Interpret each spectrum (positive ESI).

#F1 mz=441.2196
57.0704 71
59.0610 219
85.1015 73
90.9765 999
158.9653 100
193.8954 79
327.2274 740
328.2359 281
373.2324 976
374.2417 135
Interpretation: Low-mass fragments fit 85.1015 C6H13+, 59.0610 C2H7N2+, 57.0704 C4H9+. Elutes at 6.1 min.

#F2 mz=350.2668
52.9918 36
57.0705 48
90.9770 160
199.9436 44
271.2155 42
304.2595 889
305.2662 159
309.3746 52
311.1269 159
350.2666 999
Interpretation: Best ion formula, uncertain: C21H36NO3+. A better scan would help confirm this. Elutes at 6.2 min.

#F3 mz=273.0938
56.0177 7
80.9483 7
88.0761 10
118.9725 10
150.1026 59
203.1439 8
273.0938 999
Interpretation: Best ion formula, uncertain: C10H18NaO7+. This ion alone may not settle the call. Elutes at 6.2 min.

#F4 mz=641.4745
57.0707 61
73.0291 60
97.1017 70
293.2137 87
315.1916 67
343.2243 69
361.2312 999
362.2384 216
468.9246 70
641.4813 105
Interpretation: Best ion formula, uncertain: C38H66NaO6+. This ion alone may not settle the call. Much of the strong signal is not assigned to this ion. Elutes at 6.2 min.

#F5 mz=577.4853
67.0543 505 [C5H7+]
69.0705 358 [C5H9+]
81.0700 736 [C6H9+]
83.0862 400 [C6H11+]
90.9767 673
95.0854 999 [C7H11+]
97.1019 417 [C7H13+]
109.1022 491
327.2320 486
373.2386 307
Interpretation: Best ion formula, uncertain: C36H65O5+. Elutes at 6.1 min.

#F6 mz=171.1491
55.0548 37 [C4H7+]
72.0446 450 [C3H6NO+]
83.0856 108 [C6H11+]
86.0607 23
86.0968 31 [C5H12N+]
89.0709 695 [C3H9N2O+]
90.9772 43
130.0622 39
155.0652 23
171.1491 999 [precursor]
Interpretation: Likely formula C9H18N2O ([M+H]+, ion C9H19N2O+). Elutes at 6.1 min.
Possible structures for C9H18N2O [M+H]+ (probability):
- 3-Cyclohexyl-1,1-dimethylurea, CN(C)C(=O)NC1CCCCC1 28%
- not listed 72%

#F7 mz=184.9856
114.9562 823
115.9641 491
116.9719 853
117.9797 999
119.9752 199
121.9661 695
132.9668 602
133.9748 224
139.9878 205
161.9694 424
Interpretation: Likely inorganic or metal-containing ion. Elutes at 6.1 min.

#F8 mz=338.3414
57.0706 29 [C4H9+]
69.0705 36 [C5H9+]
72.0813 30 [C4H10N+]
83.0860 38 [C6H11+]
97.1018 32 [C7H13+]
100.0764 30 [C5H10NO+]
135.0043 70
184.8911 34
298.3134 66
338.3412 999 [precursor]
Interpretation: Best ion formula, uncertain: C22H44NO+. Elutes at 6.1 min.

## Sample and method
Species: Homo sapiens
Acquired on: Q Exactive
Study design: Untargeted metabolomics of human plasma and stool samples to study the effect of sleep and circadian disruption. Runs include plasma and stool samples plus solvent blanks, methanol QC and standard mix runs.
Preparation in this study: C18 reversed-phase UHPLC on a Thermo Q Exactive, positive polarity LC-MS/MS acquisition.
Method: C18 RP-UHPLC, positive mode, Q Exactive
Material: blood plasma
Dataset: ONR HumanStudy
Accession: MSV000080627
